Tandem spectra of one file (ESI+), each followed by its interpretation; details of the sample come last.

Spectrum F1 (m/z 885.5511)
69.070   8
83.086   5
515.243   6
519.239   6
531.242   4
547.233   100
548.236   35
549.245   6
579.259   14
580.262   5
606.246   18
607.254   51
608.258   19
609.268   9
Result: Ion C55H73N4O6+, likely [M+H]+ of C55H72N4O6; structure open. RT = 3828 s

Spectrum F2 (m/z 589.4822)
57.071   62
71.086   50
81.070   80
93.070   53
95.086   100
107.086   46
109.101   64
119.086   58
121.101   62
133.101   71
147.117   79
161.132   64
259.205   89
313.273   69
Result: Ranked ion formulas (unconfirmed): C37H65O5+ (score 0.83, explains 81%). Top candidate: [M+H]+ of C37H64O5. Under C37H65O5+: fragments: 259.205 C18H27O+, 161.132 C12H17+, 147.117 C11H15+, 133.101 C10H13+, 121.101 C9H13+, 119.086 C9H11+, 109.101 C8H13+, 107.086 C8H11+, 95.086 C7H11+, 93.070 C7H9+, 81.070 C6H9+, 71.086 C5H11+, 57.071 C4H9+. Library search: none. RT = 3829 s

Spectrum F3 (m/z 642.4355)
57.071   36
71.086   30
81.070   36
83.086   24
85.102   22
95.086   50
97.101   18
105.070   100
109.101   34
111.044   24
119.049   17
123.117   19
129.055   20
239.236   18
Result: Fragments with one fitting formula: 129.055 C6H9O3+, 123.117 C9H15+, 111.044 C6H7O2+, 109.101 C8H13+, 105.070 C8H9+, 97.101 C7H13+, 95.086 C7H11+, 85.102 C6H13+, 83.086 C6H11+, 81.070 C6H9+, 71.086 C5H11+. No confident formula. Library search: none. RT = 3827 s

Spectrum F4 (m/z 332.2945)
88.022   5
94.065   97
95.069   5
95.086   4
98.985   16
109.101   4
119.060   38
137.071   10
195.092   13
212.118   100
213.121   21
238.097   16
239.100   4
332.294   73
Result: Ion formula probably C22H38NO+. Some main peaks are unassigned, so the spectrum may be mixed. RT = 3829 s

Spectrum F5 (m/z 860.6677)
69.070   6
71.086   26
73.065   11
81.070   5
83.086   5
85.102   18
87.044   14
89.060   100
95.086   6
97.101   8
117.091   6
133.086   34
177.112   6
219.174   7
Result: Tentatively CCCCCCCCCCCCCCCCCCOCCOCCOCCOCCOCCOCCOCCOCCOCCOCCOCCOCCOCCO or a related isomer (C44H90O14, [M+NH4]+). Likely class: Organooxygen compounds. Estimated probability 0.54. RT = 3833 s.
Structure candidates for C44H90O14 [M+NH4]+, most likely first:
- CCCCCCCCCCCCCCCCCCOCCOCCOCCOCCOCCOCCOCCOCCOCCOCCOCCOCCOCCO: 0.54
- other: 0.46
Assigned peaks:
- m/z 219.174 C15H23O+
- m/z 177.112 C8H17O4+
- m/z 133.086 C6H13O3+
- m/z 117.091 C6H13O2+
- m/z 97.101 C7H13+
- m/z 95.086 C7H11+
- m/z 89.060 C4H9O2+
- m/z 87.044 C4H7O2+
- m/z 85.102 C6H13+
- m/z 83.086 C6H11+
- m/z 81.070 C6H9+
- m/z 73.065 C4H9O+
- m/z 71.086 C5H11+
- m/z 69.070 C5H9+

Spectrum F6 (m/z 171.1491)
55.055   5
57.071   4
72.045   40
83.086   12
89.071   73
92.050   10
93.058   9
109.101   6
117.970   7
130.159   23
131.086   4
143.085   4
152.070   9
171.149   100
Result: [M+H]+ of C9H18N2O; best candidate, uncertain: 3-Cyclohexyl-1,1-dimethylurea, CN(C)C(=O)NC1CCCCC1. Estimated probability 0.50. RT = 3827 s.
Structure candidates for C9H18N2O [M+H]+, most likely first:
- 3-Cyclohexyl-1,1-dimethylurea, CN(C)C(=O)NC1CCCCC1: 0.50
- other: 0.50
Assigned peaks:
- m/z 171.149 C9H19N2O+ (precursor)
- m/z 109.101 C8H13+ loss of CH6N2O
- m/z 93.058 C6H7N+•
- m/z 92.050 C6H6N+ loss of C3H13NO
- m/z 89.071 C3H9N2O+ loss of C6H10
- m/z 83.086 C6H11+ loss of C3H8N2O
- m/z 72.045 C3H6NO+ loss of C6H13N
- m/z 57.071 C4H9+ loss of C5H10N2O
- m/z 55.055 C4H7+ loss of C5H12N2O

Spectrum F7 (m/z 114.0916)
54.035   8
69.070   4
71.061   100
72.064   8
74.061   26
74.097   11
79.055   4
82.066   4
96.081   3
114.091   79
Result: Ion C6H12NO+, likely [M+H]+ of C6H11NO; structure open. RT = 3828 s

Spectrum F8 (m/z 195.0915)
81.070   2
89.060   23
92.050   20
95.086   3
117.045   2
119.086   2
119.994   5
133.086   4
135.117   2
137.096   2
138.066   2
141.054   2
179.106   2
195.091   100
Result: Ion formula probably C13H11N2+. May be an in-source fragment. RT = 3831 s

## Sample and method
Sample origin: Nelumbo nucifera
Mass spectrometer: Q Exactive
Study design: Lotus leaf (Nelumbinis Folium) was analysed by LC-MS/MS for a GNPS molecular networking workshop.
Material: leaf
Method: Q Exactive
Dataset: Workshop molecular network
Keywords: Lotus leaf (Nelumbinis Folium), GNPS
Accession: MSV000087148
